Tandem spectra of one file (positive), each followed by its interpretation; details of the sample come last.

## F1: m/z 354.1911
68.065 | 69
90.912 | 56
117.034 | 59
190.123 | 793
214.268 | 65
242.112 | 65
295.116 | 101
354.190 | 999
Best ion formula, uncertain: C18H28NO6+. (p = 0.65). RT = 2.2 min.
Assigned peaks: 354.190 C18H28NO6+ (precursor); 190.123 C12H16NO+ (loss of C6H12O5); 117.034 C8H5O+
Structure candidates for C18H27NO6 [M+H]+, most likely first: 18% COC1COC(=O)C(C)COC(=O)C2CCCN2C(=O)CC=CC1C; 5% COC1C=CCC(=O)N2CCCC2C(=O)OCC(C)C(=O)OCC1C; 77% something else

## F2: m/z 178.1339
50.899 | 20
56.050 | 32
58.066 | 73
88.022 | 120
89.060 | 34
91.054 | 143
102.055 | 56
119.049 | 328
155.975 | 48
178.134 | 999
Best ion formula, uncertain: C10H16N3+. The call may need more than this one scan. RT = 2.2 min

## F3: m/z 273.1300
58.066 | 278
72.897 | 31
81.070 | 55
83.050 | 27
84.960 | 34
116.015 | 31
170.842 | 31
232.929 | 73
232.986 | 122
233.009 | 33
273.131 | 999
Reads as inorganic or metal-containing ion. A better scan would help confirm this. (p = 0.75). RT = 2.3 min

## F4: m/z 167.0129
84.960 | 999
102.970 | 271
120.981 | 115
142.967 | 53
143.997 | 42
Reads as inorganic or metal-containing ion. (p = 0.80). RT = 2.3 min

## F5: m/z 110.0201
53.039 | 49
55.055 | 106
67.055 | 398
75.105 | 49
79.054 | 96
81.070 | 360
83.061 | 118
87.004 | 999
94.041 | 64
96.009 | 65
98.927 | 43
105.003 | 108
Likely magnesium adduct ion: MgC2H4N3O+. A better scan would help confirm this. (p = 0.90). RT = 2.3 min

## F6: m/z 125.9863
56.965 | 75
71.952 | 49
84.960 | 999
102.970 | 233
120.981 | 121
Likely calcium adduct ion: CaC3H4NO2+. (p = 0.65). RT = 2.3 min

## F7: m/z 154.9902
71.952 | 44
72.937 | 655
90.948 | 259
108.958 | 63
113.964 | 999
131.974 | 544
Reads as inorganic or metal-containing ion. (p = 0.80). RT = 2.4 min

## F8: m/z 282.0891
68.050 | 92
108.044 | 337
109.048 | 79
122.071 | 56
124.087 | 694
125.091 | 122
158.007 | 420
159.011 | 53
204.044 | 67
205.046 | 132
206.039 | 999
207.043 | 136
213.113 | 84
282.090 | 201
Low-mass fragments fit 124.087 C6H10N3+, 122.071 C6H8N3+, 108.044 C6H6NO+, 68.050 C4H6N+. RT = 2.4 min

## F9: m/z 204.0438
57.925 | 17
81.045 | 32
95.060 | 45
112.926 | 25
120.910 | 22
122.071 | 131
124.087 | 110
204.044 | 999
Likely formula C6H9N3O3S ([M+H]+, ion C6H10N3O3S+). (p = 0.90). RT = 2.4 min.
Assigned peaks: 204.044 C6H10N3O3S+ (precursor); 124.087 C6H10N3+ (loss of SO3); 122.071 C6H8N3+ (loss of H2O3S); 95.060 C5H7N2+ (loss of CH3NO3S); 81.045 C4H5N2+ (loss of C2H5NO3S)

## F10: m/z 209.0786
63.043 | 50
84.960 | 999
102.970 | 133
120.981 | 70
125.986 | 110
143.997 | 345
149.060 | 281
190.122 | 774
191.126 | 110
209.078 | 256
Best ion formula, uncertain: C9H14NaO4+. This ion alone may not settle the call. Much of the strong signal is not assigned to this ion. RT = 2.4 min

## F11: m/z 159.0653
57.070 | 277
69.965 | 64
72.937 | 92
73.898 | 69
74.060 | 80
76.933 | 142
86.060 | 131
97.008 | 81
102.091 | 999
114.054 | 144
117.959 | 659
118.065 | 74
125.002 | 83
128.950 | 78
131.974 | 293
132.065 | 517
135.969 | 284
Best ion formula, uncertain: C7H11O4+. A better scan would help confirm this. RT = 2.5 min

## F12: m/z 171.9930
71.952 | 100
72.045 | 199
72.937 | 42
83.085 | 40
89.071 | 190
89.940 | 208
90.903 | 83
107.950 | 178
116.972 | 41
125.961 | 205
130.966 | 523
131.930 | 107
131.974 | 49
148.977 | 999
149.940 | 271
Reads as inorganic or metal-containing ion. (p = 0.80). RT = 2.5 min

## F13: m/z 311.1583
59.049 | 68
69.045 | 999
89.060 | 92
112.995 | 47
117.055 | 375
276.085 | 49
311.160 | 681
Low-mass fragments fit 117.055 C5H9O3+, 89.060 C4H9O2+, 69.045 C3H5N2+, 59.049 C3H7O+. RT = 2.5 min

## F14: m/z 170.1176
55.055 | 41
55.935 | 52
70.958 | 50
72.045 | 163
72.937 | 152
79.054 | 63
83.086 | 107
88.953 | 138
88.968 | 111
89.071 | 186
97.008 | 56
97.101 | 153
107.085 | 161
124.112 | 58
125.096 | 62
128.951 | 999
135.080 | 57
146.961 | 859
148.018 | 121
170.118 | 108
Ion formula C9H16NO2+; adduct and structure open. Much of the strong signal is not assigned to this ion. RT = 2.5 min

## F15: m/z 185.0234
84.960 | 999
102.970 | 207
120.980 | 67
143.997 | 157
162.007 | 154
Likely calcium adduct ion: CaC5H9N2O3+. (p = 0.93). RT = 2.6 min

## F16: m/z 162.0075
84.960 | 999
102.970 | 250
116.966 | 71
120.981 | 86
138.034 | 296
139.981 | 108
Reads as inorganic or metal-containing ion. (p = 0.80). RT = 2.6 min

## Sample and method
Source: Homo sapiens
MS platform: Q Exactive
Study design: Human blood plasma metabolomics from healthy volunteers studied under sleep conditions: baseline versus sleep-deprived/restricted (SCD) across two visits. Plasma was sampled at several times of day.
Run details: clinical group: sleep deprivation; material: blood plasma; sampling clock time: 11:15; time: Visit1; extract: methanol-water (4:1); method: C18 positive mode Q Exactive
Study: ONR Primary - Human-Plasma
Keywords: GNPS, metabolomics, sleep, humans
Repository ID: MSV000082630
